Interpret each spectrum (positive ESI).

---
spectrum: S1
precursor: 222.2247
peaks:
- [77.029, 24]
- [79.058, 90]
- [81.072, 170, "C6H9+ (C9H19N lost)"]
- [91.057, 262]
- [92.060, 71]
- [93.071, 132, "C7H9+ (C8H19N lost)"]
- [94.073, 35]
- [95.051, 35]
- [95.083, 36]
- [96.994, 20]
- [104.925, 41]
- [105.047, 45]
- [105.072, 194, "C8H9+ (C7H19N lost)"]
- [107.039, 26]
- [107.087, 488, "C8H11+ (C7H17N lost)"]
- [109.104, 152]
- [119.059, 36]
- [119.087, 32]
- [120.097, 38]
- [121.103, 61, "C9H13+ (C6H15N lost)"]
- [123.119, 25]
- [131.087, 22]
- [135.118, 148, "C10H15+ (C5H13N lost)"]
- [149.135, 999, "C11H17+ (C4H11N lost)"]
- [163.149, 29]
- [164.167, 44]
- [205.084, 22]
- [205.199, 275]
- [206.204, 33]
- [222.228, 20]
Assignment: Ion formula probably C15H28N+. A better scan would help confirm this. RT = 6.7 min

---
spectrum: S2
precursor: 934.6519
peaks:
- [83.051, 96, "C5H7O+"]
- [107.050, 118, "C7H7O+ hydroxybenzyl"]
- [149.062, 162]
- [159.083, 66, "C11H11O+"]
- [163.114, 801, "C11H15O+"]
- [164.118, 69]
- [205.124, 138, "C13H17O2+"]
- [219.177, 987, "C15H23O+ (*Cc1cc(C(C)(C)C)c(O)c(C(C)(C)C)c1)"]
- [220.180, 109]
- [267.124, 102, "C14H19O5+"]
- [309.134, 45, "C16H21O6+"]
- [365.199, 49, "C20H29O6+"]
- [415.180, 588, "C23H27O7+"]
- [416.183, 196]
- [471.243, 750, "C27H35O7+"]
- [472.248, 219]
- [527.308, 999, "C31H43O7+"]
- [528.313, 268]
- [529.312, 53]
- [563.236, 87]
- [581.244, 252, "C32H37O10+"]
- [582.250, 80]
- [583.371, 140, "C35H51O7+"]
- [619.298, 151]
- [637.309, 311, "C36H45O10+"]
- [638.310, 93]
- [639.436, 141]
- [640.436, 77, "C42H58NO4+"]
- [675.360, 126]
- [693.367, 356, "C40H53O10+"]
- [694.377, 108]
- [731.418, 141]
- [732.430, 63]
- [749.431, 328, "C44H61O10+ (C12H27N lost)"]
- [750.438, 110]
- [934.648, 155, "C56H88NO10+ precursor"]
Assignment: Likely CC(C)(C)c1cc(CCC(=O)OCC(CO)(COC(=O)CCc2cc(C(C)(C)C)c(O)c(C(C)(C)C)c2)COC(=O)CCc2cc(C(C)(C)C)c(O)c(C(C)(C)C)c2)cc(C(C)(C)C)c1O (C56H84O10, [M+NH4]+). RT = 7.9 min.
Chance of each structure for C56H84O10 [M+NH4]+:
- CC(C)(C)c1cc(CCC(=O)OCC(CO)(COC(=O)CCc2cc(C(C)(C)C)c(O)c(C(C)(C)C)c2)COC(=O)CCc2cc(C(C)(C)C)c(O)c(C(C)(C)C)c2)cc(C(C)(C)C)c1O 74%
- none of these 26%

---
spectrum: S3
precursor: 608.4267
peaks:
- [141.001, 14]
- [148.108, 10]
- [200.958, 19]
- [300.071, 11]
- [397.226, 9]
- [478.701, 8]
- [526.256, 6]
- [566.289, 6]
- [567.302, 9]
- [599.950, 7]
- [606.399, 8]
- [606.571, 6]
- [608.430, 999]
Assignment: Ion formula probably C36H60NNaO3P+. Another ion of the same compound would help confirm this. RT = 9.0 min

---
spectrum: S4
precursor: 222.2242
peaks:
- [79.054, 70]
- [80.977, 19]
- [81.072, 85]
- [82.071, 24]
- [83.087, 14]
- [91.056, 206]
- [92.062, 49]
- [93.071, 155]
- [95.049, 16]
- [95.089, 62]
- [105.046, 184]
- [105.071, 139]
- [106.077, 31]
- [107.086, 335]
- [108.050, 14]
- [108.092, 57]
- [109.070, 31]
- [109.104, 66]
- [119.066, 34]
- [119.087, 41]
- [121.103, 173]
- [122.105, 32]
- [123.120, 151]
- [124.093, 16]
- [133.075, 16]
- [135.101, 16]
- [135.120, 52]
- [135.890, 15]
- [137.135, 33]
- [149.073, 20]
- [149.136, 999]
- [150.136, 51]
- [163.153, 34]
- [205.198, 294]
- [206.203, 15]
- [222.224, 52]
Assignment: The ion is C15H28N+. Some main peaks are unassigned, so the spectrum may be mixed. RT = 9.5 min

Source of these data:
Mass spectrometer: Maxis II HD
This injection: run type: standard; material: eicosanoid lipid standards
Study: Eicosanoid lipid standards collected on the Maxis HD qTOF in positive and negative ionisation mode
Tags: Eicosanoids, Lipids
Repository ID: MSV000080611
